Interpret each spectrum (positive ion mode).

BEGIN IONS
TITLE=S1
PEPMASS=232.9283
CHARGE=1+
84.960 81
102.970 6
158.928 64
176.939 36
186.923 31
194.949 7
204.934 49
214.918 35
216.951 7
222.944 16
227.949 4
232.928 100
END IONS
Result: Likely inorganic or metal-containing ion. Estimated probability 0.80. tR 0.6 min.

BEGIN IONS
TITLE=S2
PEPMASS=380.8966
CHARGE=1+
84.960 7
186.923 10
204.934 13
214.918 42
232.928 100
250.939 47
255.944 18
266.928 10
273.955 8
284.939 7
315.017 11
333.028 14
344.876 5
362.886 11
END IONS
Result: Likely inorganic or metal-containing ion. Estimated probability 0.80. tR 0.6 min.

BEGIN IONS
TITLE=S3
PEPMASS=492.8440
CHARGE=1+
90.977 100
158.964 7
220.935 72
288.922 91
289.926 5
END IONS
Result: Likely inorganic or metal-containing ion. Estimated probability 0.80. tR 0.6 min.

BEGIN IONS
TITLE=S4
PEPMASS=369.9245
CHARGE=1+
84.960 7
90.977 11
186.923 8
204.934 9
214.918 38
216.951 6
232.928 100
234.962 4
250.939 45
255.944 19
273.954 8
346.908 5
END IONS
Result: Likely inorganic or metal-containing ion. Estimated probability 0.80. tR 0.6 min.

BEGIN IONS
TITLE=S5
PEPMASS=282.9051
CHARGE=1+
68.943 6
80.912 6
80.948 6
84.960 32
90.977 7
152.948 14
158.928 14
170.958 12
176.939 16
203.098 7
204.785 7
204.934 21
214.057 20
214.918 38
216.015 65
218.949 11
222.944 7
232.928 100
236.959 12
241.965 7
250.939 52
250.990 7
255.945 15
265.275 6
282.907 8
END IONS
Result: Likely inorganic or metal-containing ion. Estimated probability 0.80. tR 0.6 min.

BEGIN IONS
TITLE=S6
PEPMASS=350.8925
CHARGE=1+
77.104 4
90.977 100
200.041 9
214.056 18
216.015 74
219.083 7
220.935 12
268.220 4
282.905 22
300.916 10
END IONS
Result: Likely inorganic or metal-containing ion. Estimated probability 0.80. tR 0.6 min.

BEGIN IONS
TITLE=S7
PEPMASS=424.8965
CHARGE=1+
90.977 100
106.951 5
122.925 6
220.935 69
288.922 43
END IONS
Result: Likely inorganic or metal-containing ion. A better scan would help confirm this. Estimated probability 0.78. tR 0.6 min.

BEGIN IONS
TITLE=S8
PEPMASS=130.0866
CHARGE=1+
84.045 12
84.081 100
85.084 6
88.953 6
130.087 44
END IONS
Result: Losses from the precursor: CH2O2 to 84.081, C2H6O to 84.045. Main product ions: 84.081 C5H10N+, 84.045 C4H6NO+. Tentatively Pipecolic acid, O=C(O)C1CCCCN1 (C6H11NO2, [M+H]+). Class: Carboxylic acids and derivatives. Estimated probability 0.68. tR 0.6 min.
Candidates for C6H11NO2 [M+H]+, with the chance of each: Pipecolic acid, O=C(O)C1CCCCN1, p=0.68 | none of these, p=0.32

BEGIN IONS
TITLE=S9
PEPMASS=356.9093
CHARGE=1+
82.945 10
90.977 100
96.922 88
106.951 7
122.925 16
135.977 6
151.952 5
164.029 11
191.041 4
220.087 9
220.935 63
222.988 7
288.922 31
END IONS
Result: Likely inorganic or metal-containing ion. Estimated probability 0.80. tR 0.6 min.

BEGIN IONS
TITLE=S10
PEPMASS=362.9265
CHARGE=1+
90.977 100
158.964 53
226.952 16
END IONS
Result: Probably not a sample metabolite as such: salt cluster ion, C5H5O10Na6+. Estimated probability 0.94. tR 0.6 min.

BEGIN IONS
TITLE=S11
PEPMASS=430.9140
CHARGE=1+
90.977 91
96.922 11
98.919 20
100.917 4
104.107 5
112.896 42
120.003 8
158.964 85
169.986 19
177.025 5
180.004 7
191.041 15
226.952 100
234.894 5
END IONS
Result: Probably not a sample metabolite as such: salt cluster ion, C6H6O12Na7+. Estimated probability 0.84. tR 0.6 min.

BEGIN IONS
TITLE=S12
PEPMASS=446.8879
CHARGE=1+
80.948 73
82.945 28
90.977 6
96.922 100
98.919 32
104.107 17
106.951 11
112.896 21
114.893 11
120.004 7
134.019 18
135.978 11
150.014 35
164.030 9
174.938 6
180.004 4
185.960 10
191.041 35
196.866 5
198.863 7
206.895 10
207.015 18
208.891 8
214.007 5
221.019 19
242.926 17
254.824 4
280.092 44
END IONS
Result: Likely inorganic or metal-containing ion. Estimated probability 0.80. tR 0.6 min.

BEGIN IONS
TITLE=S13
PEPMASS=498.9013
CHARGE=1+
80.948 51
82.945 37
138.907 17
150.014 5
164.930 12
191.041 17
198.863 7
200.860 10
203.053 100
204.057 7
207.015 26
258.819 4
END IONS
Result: Likely inorganic or metal-containing ion. Estimated probability 0.80. tR 0.6 min.

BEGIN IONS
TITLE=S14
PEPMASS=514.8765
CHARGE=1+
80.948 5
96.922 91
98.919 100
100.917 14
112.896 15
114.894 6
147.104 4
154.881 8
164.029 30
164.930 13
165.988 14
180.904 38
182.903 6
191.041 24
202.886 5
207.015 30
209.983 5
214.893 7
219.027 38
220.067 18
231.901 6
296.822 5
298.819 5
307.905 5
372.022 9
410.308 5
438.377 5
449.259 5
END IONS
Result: Likely inorganic or metal-containing ion. Estimated probability 0.80. tR 0.6 min.

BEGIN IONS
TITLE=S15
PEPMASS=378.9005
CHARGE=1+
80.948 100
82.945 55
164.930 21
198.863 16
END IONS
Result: Likely inorganic or metal-containing ion. Estimated probability 0.80. tR 0.6 min.

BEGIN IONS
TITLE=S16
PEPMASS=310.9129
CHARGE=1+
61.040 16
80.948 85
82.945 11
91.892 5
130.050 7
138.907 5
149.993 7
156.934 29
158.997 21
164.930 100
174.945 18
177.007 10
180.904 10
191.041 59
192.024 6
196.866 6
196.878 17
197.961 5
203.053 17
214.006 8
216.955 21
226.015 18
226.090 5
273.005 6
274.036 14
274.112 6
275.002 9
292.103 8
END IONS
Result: Likely inorganic or metal-containing ion. A better scan would help confirm this. Estimated probability 0.78. tR 0.6 min.

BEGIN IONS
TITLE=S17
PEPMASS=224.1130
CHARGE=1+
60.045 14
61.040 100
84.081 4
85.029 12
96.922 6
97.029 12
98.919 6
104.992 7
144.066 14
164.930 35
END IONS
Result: Best ion formula, uncertain: C8H18NO6+. This spectrum alone may not be enough to confirm it. Much of the strong signal is not assigned to this ion. tR 0.7 min.

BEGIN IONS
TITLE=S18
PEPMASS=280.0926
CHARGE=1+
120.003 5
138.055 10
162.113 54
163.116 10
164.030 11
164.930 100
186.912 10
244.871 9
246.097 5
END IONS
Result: Composition C8H20NNaO6P+; not identified further. Another ion of the same compound would help confirm this. Much of the strong signal is not assigned to this ion. tR 0.7 min.

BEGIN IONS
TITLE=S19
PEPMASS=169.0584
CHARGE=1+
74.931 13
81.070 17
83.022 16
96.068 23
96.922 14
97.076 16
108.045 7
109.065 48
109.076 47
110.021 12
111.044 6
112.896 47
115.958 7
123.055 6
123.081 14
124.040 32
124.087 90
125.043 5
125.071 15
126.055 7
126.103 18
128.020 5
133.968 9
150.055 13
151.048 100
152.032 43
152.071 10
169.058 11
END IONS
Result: Losses from the precursor: NH3 to 152.032, H2O to 151.048. Fragment formulas: 152.032 C5H7NNaO3+, 151.048 C5H8N2NaO2+, 110.021 C3H5NNaO2+. C5H10N2NaO3+; most likely C5H10N2O3 as [M+Na]+. No structure assigned. tR 0.7 min.

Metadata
Organism: Rattus norvegicus
Instrument: Q Exactive
Sample metadata: sex: male
Data set: Nicotine Feeding Response Metabolomics
Tags: nicotine, untargetted metabolomics
Repository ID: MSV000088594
